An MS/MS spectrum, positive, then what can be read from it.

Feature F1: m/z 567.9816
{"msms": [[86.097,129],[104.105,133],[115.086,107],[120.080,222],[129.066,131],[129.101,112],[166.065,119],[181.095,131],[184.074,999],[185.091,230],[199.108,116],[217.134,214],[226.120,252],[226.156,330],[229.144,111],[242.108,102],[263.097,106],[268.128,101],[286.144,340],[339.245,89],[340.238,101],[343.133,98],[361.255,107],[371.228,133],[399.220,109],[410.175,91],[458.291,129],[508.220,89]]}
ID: Low-mass fragments fit 115.086 C5H11N2O+, 86.097 C5H12N+. No confident formula. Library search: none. RT = 255 s

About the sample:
Organism or sample type: Homo sapiens
Instrument: maXis
Sample: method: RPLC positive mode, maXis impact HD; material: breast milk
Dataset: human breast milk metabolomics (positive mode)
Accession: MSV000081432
